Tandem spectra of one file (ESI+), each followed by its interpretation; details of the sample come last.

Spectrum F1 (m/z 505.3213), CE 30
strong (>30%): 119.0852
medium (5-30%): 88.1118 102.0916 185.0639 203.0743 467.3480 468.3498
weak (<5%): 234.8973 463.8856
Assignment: Low-mass fragments fit 119.0852 C9H11+, 102.0916 C5H12NO+, 88.1118 C5H14N+. Retention time: 1.5 min.

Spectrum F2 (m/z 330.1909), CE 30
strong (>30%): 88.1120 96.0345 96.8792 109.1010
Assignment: Tentative composition C16H28NO6+. The spectrum may be mixed. Retention time: 1.6 min.
Structure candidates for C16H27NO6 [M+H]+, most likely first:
  Gabapentin enacarbil, CC(OC(=O)NCC1(CC(=O)O)CCCCC1)OC(=O)C(C)C 0.37
  none of these 0.63

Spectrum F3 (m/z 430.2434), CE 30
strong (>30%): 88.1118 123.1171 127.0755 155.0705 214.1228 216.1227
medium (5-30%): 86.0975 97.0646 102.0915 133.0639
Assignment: Fragments: 155.0705 C8H11O3+, 127.0755 C7H11O2+. Tentative composition C21H36NO8+. The spectrum may be mixed. Retention time: 1.6 min.

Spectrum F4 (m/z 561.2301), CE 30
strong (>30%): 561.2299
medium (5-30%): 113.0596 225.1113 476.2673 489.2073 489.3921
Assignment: Tentative composition C27H38NaO11+. Retention time: 1.6 min.

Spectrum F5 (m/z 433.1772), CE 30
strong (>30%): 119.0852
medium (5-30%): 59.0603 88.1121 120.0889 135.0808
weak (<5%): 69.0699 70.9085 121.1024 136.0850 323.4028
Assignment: Low-mass fragments fit 119.0852 C9H11+, 88.1121 C5H14N+, 59.0603 C2H7N2+. The spectrum may be mixed. Retention time: 1.6 min.

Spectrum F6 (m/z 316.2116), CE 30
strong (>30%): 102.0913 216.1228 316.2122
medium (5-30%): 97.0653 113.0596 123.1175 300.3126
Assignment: Peaks explained: 216.1228 C10H18NO4+, 123.1175 C9H15+, 102.0913 C5H12NO+. [M+H]+ of C16H29NO5; best candidate, uncertain: COC(=O)CCC(=O)OCCN1C(C)(C)CC(O)CC1(C)C. Retention time: 1.6 min.
Structure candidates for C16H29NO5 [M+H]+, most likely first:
  COC(=O)CCC(=O)OCCN1C(C)(C)CC(O)CC1(C)C 0.66
  none of these 0.34

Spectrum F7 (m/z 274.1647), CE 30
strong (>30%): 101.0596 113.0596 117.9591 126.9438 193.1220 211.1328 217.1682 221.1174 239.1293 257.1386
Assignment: Ion C13H24NO5+, likely [M+NH4]+ of C13H20O5; structure open. Retention time: 1.6 min.

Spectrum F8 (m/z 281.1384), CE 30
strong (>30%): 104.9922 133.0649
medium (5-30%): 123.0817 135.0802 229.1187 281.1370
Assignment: Tentative composition C15H21O5+. This scan alone may not settle the call. The spectrum may be mixed. Retention time: 1.6 min.

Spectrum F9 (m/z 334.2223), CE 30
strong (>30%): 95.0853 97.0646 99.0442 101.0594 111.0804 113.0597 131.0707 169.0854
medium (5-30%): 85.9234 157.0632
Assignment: Fragment formulas: 131.0707 C6H11O3+, 113.0597 C6H9O2+, 111.0804 C7H11O+, 101.0594 C5H9O2+, 97.0646 C6H9O+, 95.0853 C7H11+. Ion C16H32NO6+, likely [M+NH4]+ of C16H28O6; structure open. The spectrum may be mixed. Retention time: 1.6 min.

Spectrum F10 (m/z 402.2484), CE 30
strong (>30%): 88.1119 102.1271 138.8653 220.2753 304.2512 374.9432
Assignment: Tentative composition C20H36NO7+. Another ion of the same compound would help confirm this. The spectrum may be mixed. Retention time: 1.6 min.

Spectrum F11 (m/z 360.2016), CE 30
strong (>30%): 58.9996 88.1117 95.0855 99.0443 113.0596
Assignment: Tentative composition C17H30NO7+. This scan alone may not settle the call. The spectrum may be mixed. Retention time: 1.6 min.

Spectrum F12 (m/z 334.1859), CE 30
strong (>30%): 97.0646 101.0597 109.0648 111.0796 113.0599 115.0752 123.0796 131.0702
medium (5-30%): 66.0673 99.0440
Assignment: Peaks explained: 113.0599 C6H9O2+, 97.0646 C6H9O+. Ion C15H28NO7+, likely [M+NH4]+ of C15H24O7; structure open. Retention time: 1.5 min.

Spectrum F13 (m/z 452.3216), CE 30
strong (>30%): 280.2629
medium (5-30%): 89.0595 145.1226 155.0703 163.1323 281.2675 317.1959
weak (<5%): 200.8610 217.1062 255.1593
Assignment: Fragments: 163.1323 C8H19O3+, 155.0703 C8H11O3+, 145.1226 C8H17O2+, 89.0595 C4H9O2+. Tentative composition C22H46NO8+. The spectrum may be mixed. Retention time: 1.6 min.

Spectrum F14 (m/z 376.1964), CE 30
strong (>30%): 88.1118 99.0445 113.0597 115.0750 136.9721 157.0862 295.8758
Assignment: Tentative composition C17H30NO8+. The spectrum may be mixed. Retention time: 1.6 min.

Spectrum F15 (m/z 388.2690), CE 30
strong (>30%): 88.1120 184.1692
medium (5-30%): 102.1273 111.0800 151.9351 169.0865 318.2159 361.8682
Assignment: Tentative composition C20H38NO6+. The spectrum may be mixed. Retention time: 1.6 min.

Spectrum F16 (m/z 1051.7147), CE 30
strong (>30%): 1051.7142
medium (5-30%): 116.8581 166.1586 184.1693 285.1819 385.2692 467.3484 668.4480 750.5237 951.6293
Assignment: Low-mass fragments fit 166.1586 C11H20N+. Retention time: 1.5 min.

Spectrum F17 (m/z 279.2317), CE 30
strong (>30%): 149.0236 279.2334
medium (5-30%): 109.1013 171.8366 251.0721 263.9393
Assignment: Tentative composition C18H31O2+. Some main peaks are unassigned, so the spectrum may be mixed. The spectrum may be mixed. Retention time: 1.6 min.

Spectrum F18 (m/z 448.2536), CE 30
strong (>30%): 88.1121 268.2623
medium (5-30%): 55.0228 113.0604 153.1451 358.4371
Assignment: Tentative composition C21H38NO9+. Another ion of the same compound would help confirm this. The spectrum may be mixed. Retention time: 1.6 min.

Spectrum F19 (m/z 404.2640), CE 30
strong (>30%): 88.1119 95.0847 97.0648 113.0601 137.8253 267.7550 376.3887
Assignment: Tentative composition C20H38NO7+. Retention time: 1.5 min.
Structure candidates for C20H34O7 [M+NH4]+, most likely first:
  oleandolide, CC1CC2(CO2)C(=O)C(C)C(O)C(C)C(C)OC(=O)C(C)C(O)C(C)C1O 0.11
  none of these 0.89

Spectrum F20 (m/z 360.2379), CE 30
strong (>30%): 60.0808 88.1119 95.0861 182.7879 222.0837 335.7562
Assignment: Tentative composition C18H34NO6+. The spectrum may be mixed. Retention time: 1.6 min.

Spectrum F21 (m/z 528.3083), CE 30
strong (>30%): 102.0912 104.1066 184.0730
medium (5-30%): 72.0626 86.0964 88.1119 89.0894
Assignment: Ranked ion formulas (unconfirmed): C27H47NO7P+, score 0.80; C32H43NNaO4+, score 0.09. If right, neutral C27H46NO7P, [M+H]+. Under C27H47NO7P+: fragments: 184.0730 C5H15NO4P+, 104.1066 C5H14NO+. The spectrum may be mixed. Retention time: 1.6 min.

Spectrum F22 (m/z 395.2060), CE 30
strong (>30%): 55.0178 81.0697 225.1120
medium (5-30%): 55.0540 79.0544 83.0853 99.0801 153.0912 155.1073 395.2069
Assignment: Peaks explained: 225.1120 C12H17O4+, 99.0801 C6H11O+, 81.0697 C6H9+, 55.0178 C3H3O+. Tentative composition C21H31O7+. Retention time: 1.6 min.

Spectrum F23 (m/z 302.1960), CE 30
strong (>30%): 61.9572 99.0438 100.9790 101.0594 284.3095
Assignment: Fragments: 101.0594 C5H9O2+, 99.0438 C5H7O2+. Tentative composition C15H28NO5+. Some main peaks are unassigned, so the spectrum may be mixed. Retention time: 1.6 min.

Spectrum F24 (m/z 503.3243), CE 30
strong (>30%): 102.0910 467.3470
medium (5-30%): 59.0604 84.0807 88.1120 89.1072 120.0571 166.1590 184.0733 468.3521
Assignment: Ranked ion formulas (unconfirmed): C26H48ClN2O5+, score 0.08. Neutral losses: HCl to 467.3470. Low-mass fragments fit 166.1590 C11H20N+, 102.0910 C5H12NO+, 89.1072 C4H13N2+, 88.1120 C5H14N+, 84.0807 C5H10N+, 59.0604 C2H7N2+. Retention time: 1.6 min.

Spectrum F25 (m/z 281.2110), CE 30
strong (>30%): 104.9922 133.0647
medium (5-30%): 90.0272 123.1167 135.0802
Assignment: Tentative composition C17H29O3+. This scan alone may not settle the call. The spectrum may be mixed. Retention time: 1.6 min.

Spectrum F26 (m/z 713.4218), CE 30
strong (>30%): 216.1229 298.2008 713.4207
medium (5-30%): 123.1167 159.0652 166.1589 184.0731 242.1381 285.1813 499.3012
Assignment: Low-mass fragments fit 166.1589 C11H20N+, 159.0652 C7H11O4+, 123.1167 C9H15+. Retention time: 1.6 min.

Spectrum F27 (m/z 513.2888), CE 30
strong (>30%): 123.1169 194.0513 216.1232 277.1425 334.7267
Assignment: Tentative composition C26H42NO9+. What was isolated is the M+1 isotope of that ion. Retention time: 1.5 min.

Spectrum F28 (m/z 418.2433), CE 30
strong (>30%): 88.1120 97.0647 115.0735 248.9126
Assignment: Tentative composition C20H36NO8+. Retention time: 1.5 min.

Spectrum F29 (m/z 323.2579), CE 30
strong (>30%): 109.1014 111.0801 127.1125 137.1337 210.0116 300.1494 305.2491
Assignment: Tentative composition C20H35O3+. The spectrum may be mixed. Retention time: 1.5 min.

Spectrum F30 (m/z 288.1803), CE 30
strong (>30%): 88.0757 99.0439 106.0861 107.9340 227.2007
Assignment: The ion is C14H26NO5+. This scan alone may not settle the call. The spectrum may be mixed. Retention time: 1.6 min.

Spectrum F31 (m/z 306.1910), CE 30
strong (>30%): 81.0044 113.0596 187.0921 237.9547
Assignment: Tentative composition C14H28NO6+. This scan alone may not settle the call. Retention time: 1.6 min.

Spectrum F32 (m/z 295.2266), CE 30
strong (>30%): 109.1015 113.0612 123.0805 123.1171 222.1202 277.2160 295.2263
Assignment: Ion C18H31O3+, likely [M+H]+ of C18H30O3; structure open. The spectrum may be mixed. Retention time: 1.6 min.

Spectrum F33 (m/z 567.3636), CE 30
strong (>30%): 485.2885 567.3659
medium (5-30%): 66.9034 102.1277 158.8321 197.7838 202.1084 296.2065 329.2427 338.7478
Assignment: Tentative composition C30H51N2O8+. This scan alone may not settle the call. Retention time: 1.6 min.

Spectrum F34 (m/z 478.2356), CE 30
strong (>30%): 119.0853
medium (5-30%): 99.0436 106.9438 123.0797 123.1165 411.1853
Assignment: Low-mass fragments fit 123.1165 C9H15+, 119.0853 C9H11+, 99.0436 C5H7O2+. The spectrum may be mixed. Retention time: 1.6 min.

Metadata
Sample origin: Caenorhabditis elegans
Mass spectrometer: Thermo Orbitrap ID-X Tribrid
Medium: NGM plates with OP50, 51 mM NaCl
Method: positive mode lipidomics, C18
Material: whole worms (day 1 adults)
Time: day 1 adult
Genotype: wild type
Run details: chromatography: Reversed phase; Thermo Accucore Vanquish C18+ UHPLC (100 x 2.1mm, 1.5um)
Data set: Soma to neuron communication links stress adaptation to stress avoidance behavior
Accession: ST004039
